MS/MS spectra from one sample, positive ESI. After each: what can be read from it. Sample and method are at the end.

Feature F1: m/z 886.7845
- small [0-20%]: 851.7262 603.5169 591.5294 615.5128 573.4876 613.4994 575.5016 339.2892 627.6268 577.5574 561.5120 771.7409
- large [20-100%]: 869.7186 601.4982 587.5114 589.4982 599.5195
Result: Tentative composition C56H104NO6+. Much of the strong signal is not assigned to this ion. Elutes at 1647 s.

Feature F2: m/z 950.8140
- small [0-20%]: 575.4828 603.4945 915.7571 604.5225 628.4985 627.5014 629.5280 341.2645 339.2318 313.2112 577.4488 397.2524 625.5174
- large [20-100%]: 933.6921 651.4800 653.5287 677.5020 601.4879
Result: Tentative composition C61H108NO6+. Much of the strong signal is not assigned to this ion. Elutes at 1649 s.

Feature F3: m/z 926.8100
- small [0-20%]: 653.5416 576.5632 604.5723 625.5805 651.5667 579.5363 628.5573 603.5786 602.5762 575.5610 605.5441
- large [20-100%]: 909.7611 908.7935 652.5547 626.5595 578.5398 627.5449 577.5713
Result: Tentative composition C59H106NO6+. What was isolated is the M+2 isotope of that ion. Elutes at 1650 s.

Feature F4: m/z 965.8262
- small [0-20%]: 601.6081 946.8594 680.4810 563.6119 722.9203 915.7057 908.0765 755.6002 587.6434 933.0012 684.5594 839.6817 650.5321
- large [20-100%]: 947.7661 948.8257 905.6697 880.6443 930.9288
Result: Tentative composition C61H109N2O6+. Another ion of the same compound would help confirm this. Elutes at 1651 s.

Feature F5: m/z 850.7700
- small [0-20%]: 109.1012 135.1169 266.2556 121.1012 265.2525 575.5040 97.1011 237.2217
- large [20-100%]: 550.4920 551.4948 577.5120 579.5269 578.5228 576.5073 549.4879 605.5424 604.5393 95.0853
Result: Small ions: 135.1169 C10H15+, 121.1012 C9H13+, 109.1012 C8H13+, 97.1011 C7H13+, 95.0853 C7H11+. Elutes at 1657 s.

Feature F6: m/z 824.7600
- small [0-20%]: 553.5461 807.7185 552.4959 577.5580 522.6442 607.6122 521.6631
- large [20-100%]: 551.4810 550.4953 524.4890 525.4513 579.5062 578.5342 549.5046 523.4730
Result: Tentative composition C51H100NO6+. What was isolated is the M+2 isotope of that ion. Elutes at 1659 s.

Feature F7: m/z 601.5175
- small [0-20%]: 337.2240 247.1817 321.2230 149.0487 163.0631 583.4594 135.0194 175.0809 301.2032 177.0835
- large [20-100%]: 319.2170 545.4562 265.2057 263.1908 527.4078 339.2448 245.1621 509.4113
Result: Tentative composition C39H69O4+. A better scan would help confirm this. Much of the strong signal is not assigned to this ion. Elutes at 1661 s.

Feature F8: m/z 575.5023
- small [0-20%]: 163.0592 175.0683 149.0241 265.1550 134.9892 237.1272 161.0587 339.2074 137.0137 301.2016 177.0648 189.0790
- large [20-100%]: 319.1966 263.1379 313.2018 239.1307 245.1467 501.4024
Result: The ion is C37H67O4+. A better scan would help confirm this. Much of the strong signal is not assigned to this ion. Elutes at 1662 s.

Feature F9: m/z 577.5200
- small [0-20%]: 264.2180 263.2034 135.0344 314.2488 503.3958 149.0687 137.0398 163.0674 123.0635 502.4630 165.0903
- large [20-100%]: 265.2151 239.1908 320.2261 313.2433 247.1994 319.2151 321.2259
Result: The ion is C37H69O4+. A better scan would help confirm this. Much of the strong signal is not assigned to this ion. Elutes at 1663 s.

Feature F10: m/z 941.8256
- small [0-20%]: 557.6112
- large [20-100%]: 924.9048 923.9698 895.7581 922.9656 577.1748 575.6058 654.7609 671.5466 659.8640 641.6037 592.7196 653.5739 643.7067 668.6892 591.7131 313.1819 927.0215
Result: The ion is C59H109N2O6+. Another ion of the same compound would help confirm this. Elutes at 1663 s.

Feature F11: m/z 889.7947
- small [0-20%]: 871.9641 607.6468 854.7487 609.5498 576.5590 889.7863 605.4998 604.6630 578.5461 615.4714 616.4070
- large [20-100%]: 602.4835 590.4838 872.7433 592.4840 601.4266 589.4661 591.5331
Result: Tentative composition C55H105N2O6+. Another ion of the same compound would help confirm this. Much of the strong signal is not assigned to this ion. Elutes at 1666 s.

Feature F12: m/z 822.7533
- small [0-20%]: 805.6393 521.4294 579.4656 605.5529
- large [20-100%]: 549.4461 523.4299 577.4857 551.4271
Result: Tentative composition C51H100NO6+. A better scan would help confirm this. Much of the strong signal is not assigned to this ion. Elutes at 1667 s.

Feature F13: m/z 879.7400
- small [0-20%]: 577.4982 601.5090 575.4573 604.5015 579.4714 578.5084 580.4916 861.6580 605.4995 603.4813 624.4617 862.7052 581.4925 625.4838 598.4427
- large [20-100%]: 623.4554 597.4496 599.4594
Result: The ion is C55H100NaO6+. A better scan would help confirm this. Elutes at 1668 s.

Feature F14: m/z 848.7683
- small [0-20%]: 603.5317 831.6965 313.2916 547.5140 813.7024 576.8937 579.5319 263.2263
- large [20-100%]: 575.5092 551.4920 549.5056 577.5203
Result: The ion is C53H102NO6+. A better scan would help confirm this. Elutes at 1675 s.

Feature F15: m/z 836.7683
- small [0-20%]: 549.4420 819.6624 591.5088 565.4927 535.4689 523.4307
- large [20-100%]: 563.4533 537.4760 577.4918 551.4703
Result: Tentative composition C52H102NO6+. A better scan would help confirm this. Much of the strong signal is not assigned to this ion. Elutes at 1675 s.

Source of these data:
Organism: Homo sapiens
MS platform: LTQ Velos ETD
Run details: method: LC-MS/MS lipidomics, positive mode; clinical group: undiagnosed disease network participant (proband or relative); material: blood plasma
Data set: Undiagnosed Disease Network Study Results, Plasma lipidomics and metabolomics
